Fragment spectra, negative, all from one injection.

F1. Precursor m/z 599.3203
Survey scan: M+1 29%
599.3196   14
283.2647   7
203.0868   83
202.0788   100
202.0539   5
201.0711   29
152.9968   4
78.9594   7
Probably LPI 18:0, C27H53O12P, as [M-H]-. This scan alone may not settle the call. Elutes at 102 s. CE 40.
Peak formulas, by exact mass: 78.9594: O3P-; 283.2647: C18H35O2-; 599.3196: C27H52O12P- precursor

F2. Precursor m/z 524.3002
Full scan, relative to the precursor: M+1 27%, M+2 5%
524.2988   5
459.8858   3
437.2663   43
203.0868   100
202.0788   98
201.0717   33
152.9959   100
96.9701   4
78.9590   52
Probably LPS 18:0, C24H48NO9P, as [M-H]-. Elutes at 102 s. CE 40.
Peak formulas, by exact mass: 78.9590: O3P-; 96.9701: H2O4P-; 152.9959: C3H6O5P-; 437.2663: C21H42O7P- (C3H5NO2 lost); 524.2988: C24H47NO9P- precursor

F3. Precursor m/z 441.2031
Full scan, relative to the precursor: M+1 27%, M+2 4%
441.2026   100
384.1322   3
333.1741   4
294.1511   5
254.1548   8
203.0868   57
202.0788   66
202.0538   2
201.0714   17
Tentative formulas, best first: C24H29N2O6-, score 0.80. Top candidate: [M-H]- of C24H30N2O6. Elutes at 103 s. CE 40.

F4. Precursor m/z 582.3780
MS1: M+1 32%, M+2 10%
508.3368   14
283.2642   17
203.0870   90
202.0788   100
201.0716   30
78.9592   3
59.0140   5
Ion C28H57NO9P-, likely [M+CH3COO]- of C26H54NO7P; structure open. Likely class: Glycerophospholipids. Elutes at 105 s. CE 40.
Peak formulas, by exact mass: 59.0140: C2H3O2-; 283.2642: C18H35O2-

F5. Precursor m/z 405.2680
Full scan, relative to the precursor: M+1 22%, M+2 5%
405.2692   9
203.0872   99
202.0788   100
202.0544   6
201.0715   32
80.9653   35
Tentative formulas, best first: C21H41O5S-, score 0.86. Elutes at 105 s. CE 40.

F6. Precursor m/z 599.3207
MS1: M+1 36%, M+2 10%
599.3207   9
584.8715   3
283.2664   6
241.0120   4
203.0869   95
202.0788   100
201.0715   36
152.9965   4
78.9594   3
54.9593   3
A weak lead: LPI 18:0, C27H53O12P, [M-H]-. This scan alone may not settle the call. Elutes at 107 s. CE 40.

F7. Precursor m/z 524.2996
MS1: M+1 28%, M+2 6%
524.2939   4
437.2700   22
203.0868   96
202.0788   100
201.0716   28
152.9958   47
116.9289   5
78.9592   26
Probably LPS 18:0, C24H48NO9P, as [M-H]-. Elutes at 107 s. CE 40.
Peak formulas, by exact mass: 78.9592: O3P-; 152.9958: C3H6O5P-; 524.2939: C24H47NO9P- precursor

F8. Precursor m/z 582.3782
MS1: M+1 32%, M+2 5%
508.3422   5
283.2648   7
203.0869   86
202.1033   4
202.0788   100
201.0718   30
Ion C28H57NO9P-, likely [M+CH3COO]- of C26H54NO7P; structure open. Likely class: Glycerophospholipids. Elutes at 111 s. CE 40.
Peak formulas, by exact mass: 283.2648: C18H35O2-; 508.3422: C25H51NO7P- (C3H6O2 lost)

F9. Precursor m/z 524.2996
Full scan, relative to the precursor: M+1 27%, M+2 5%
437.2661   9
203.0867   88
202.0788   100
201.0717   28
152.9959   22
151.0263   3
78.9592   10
Probably LPS 18:0, C24H48NO9P, as [M-H]-. This scan alone may not settle the call. Elutes at 113 s. CE 40.
Peak formulas, by exact mass: 78.9592: O3P-; 152.9959: C3H6O5P-

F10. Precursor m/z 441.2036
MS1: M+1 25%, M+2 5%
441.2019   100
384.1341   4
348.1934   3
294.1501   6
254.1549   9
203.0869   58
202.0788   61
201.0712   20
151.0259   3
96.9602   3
No confident match or formula. Elutes at 114 s. CE 40.

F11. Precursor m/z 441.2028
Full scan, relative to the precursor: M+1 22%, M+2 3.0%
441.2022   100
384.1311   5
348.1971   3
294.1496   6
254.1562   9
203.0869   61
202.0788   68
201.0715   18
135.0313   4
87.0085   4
By mass alone: 135.0313 C5H3N4O-, 87.0085 C3H3O3-. Elutes at 119 s. CE 40.

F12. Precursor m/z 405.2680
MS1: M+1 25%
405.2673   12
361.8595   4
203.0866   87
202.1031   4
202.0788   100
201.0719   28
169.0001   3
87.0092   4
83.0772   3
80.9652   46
Tentative formulas, best first: C21H41O5S-, score 0.17. Elutes at 120 s. CE 40.

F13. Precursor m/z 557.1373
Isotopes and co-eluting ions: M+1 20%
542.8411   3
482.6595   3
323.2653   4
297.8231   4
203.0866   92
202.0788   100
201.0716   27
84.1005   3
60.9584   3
Tentative formulas, best first: C31H26O8P-, score 0.23. Elutes at 122 s. CE 40.

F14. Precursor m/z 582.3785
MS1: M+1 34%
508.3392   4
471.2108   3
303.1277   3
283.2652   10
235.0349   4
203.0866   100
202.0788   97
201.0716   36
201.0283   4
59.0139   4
Ion C28H57NO9P-, likely [M+CH3COO]- of C26H54NO7P; structure open. Elutes at 122 s. CE 40.
Peak formulas, by exact mass: 283.2652: C18H35O2-

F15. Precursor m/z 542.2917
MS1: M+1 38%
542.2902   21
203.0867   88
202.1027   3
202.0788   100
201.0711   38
Tentative formulas, best first: C34H40NO5-, score 0.19. Elutes at 122 s. CE 40.

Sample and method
Acquired on: Thermo Orbitrap Exploris 120
Preparation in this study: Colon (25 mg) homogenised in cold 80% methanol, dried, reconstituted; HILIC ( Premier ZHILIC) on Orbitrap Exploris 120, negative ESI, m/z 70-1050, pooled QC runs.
Run type: pooled QC
Sample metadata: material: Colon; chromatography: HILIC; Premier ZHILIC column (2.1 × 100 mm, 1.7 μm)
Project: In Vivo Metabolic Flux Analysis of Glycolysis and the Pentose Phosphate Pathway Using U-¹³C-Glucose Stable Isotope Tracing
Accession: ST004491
